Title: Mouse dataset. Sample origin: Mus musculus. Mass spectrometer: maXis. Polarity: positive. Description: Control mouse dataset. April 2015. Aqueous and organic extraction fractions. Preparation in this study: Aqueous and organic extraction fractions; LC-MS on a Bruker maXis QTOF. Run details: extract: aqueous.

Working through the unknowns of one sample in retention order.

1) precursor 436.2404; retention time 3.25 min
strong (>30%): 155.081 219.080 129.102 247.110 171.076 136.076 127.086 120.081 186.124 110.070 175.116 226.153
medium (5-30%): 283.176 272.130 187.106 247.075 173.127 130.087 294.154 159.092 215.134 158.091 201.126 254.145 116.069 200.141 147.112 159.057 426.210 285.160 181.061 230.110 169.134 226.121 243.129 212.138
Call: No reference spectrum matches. No confident formula. Low-mass fragments fit 116.069 C5H10NO2+.

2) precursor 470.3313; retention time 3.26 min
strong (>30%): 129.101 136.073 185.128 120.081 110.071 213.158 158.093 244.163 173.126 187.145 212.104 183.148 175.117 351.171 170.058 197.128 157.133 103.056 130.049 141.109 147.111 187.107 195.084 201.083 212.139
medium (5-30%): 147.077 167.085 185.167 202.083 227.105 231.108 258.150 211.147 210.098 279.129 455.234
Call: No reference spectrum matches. No confident formula. Low-mass fragments fit 147.111 C6H15N2O2+.

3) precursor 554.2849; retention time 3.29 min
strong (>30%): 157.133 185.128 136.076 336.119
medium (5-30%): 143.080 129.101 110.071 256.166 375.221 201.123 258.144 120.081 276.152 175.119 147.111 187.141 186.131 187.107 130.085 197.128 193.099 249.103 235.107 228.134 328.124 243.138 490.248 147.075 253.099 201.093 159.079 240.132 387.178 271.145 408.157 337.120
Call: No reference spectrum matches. No confident formula. Low-mass fragments fit 147.111 C6H15N2O2+.

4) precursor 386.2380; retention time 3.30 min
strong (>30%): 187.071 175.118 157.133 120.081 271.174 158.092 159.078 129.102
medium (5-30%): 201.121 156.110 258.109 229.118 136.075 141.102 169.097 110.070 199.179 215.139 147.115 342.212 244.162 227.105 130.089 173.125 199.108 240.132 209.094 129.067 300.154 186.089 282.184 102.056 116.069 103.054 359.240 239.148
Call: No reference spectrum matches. No confident formula. Low-mass fragments fit 116.069 C5H10NO2+, 102.056 C4H8NO2+.

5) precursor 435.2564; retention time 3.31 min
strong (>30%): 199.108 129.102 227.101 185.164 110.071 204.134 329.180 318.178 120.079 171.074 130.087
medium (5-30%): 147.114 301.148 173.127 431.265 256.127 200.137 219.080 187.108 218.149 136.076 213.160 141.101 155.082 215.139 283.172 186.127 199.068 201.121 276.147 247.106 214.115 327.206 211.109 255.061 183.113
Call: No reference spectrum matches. No confident formula.

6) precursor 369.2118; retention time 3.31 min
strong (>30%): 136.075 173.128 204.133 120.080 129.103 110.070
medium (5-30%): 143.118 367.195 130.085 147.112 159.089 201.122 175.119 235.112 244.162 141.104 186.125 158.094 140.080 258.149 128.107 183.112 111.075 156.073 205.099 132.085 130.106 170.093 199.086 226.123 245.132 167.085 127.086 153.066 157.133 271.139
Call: Tentative composition C17H29N4O5+. Confidence 0.69.
Annotated peaks: 110.070 = C5H8N3+; 127.086 = C6H11N2O+; 128.107 = C7H14NO+; 136.075 = C8H10NO+; 140.080 = C6H10N3O+; 143.118 = C7H15N2O+; 147.112 = C6H15N2O2+; 153.066 = C7H9N2O2+; 157.133 = C8H17N2O+; 167.085 = C13H11+; 170.093 = C7H12N3O2+; 173.128 = C8H17N2O2+; 175.119 = C6H15N4O2+; 183.112 = C9H15N2O2+; 186.125 = C8H16N3O2+; 199.086 = C12H11N2O+; 201.122 = C9H17N2O3+; 204.133 = C8H18N3O3+; 226.123 = C15H16NO+; 258.149 = C16H20NO2+; 271.139 = C11H19N4O4+ (loss of C6H10O)

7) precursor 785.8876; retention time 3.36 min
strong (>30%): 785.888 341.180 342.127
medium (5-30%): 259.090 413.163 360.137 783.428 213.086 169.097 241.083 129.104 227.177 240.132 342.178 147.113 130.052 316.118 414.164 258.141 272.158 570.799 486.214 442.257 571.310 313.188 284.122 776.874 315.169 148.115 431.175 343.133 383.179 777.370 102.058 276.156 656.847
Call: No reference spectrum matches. No confident formula. Precursor loses C5H7NO3 to 656.847.

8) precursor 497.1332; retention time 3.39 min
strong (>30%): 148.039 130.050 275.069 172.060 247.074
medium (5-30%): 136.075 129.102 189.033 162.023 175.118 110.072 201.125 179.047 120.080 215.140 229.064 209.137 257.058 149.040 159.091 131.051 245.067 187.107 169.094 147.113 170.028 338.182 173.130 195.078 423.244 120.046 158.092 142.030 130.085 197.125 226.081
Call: Tentative composition C20H25N4O9S+. Confidence 0.65.
Annotated peaks: 110.072 = C5H8N3+; 130.050 = C5H8NO3+; 130.085 = C6H12NO2+; 136.075 = C8H10NO+; 147.113 = C6H15N2O2+; 148.039 = C8H6NO2+; 158.092 = C6H12N3O2+; 159.091 = C10H11N2+; 162.023 = C5H8NO3S+; 172.060 = C7H10NO4+; 173.130 = C8H17N2O2+; 175.118 = C6H15N4O2+; 187.107 = C8H15N2O3+; 197.125 = C5H17N4O4+; 215.140 = C10H19N2O3+; 226.081 = C9H12N3O4+

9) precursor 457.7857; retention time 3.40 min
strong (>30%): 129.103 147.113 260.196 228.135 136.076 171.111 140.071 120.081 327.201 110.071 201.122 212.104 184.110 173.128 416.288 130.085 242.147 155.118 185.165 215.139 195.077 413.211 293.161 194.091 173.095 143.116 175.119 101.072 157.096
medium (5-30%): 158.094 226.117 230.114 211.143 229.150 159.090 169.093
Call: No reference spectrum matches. No confident formula. Low-mass fragments fit 101.072 C4H9N2O+.

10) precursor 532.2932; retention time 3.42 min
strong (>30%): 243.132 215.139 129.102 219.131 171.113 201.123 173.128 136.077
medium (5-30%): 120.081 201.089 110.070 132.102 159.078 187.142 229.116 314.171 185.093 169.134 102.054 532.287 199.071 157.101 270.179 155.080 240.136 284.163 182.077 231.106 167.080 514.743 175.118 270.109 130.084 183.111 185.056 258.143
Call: Ion C23H42N5O9+, likely [M+H]+ of C23H41N5O9; structure open. A better scan would help confirm this. Confidence 0.90.
Annotated peaks: 110.070 = C5H8N3+; 132.102 = C6H14NO2+; 136.077 = C8H10NO+; 155.080 = C7H11N2O2+; 157.101 = C12H13+; 159.078 = C6H11N2O3+; 169.134 = C9H17N2O+; 171.113 = C8H15N2O2+; 173.128 = C8H17N2O2+; 175.118 = C6H15N4O2+; 182.077 = C4H12N3O5+; 185.056 = C7H9N2O4+; 185.093 = C8H13N2O3+; 199.071 = C8H11N2O4+; 201.123 = C9H17N2O3+; 215.139 = C10H19N2O3+; 270.109 = C11H16N3O5+; 284.163 = C18H22NO2+; 314.171 = C14H24N3O5+

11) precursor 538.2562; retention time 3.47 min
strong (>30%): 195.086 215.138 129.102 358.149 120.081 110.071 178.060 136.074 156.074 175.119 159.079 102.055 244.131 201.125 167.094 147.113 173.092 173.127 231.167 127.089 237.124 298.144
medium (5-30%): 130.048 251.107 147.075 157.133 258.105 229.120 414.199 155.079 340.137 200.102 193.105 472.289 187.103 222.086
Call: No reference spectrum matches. No confident formula. Low-mass fragments fit 147.075 C5H11N2O3+, 102.055 C4H8NO2+.

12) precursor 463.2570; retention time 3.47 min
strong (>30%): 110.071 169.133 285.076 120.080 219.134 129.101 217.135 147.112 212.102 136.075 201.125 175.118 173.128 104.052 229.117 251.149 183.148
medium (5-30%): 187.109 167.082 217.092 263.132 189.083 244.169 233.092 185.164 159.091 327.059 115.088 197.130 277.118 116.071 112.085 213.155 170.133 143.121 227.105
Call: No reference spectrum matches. No confident formula. Low-mass fragments fit 116.071 C5H10NO2+.

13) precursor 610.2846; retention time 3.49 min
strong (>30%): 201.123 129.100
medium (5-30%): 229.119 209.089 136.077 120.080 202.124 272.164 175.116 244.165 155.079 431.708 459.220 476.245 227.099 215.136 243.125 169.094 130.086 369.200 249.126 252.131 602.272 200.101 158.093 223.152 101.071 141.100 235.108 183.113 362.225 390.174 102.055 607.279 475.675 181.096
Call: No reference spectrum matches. No confident formula. Low-mass fragments fit 102.055 C4H8NO2+, 101.071 C4H9N2O+.

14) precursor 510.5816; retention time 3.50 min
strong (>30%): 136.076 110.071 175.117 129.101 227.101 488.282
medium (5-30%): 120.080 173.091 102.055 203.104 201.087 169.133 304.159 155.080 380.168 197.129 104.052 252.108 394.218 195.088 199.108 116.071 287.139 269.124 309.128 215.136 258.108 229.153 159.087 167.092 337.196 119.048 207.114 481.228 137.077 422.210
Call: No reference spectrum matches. No confident formula. Low-mass fragments fit 116.071 C5H10NO2+, 102.055 C4H8NO2+.

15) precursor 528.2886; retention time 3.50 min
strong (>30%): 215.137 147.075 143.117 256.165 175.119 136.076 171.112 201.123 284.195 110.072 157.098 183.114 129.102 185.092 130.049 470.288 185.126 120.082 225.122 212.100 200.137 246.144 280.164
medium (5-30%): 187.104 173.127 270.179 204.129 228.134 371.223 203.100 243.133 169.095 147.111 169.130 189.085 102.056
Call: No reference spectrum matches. No confident formula. Low-mass fragments fit 147.111 C6H15N2O2+, 147.075 C5H11N2O3+, 102.056 C4H8NO2+.
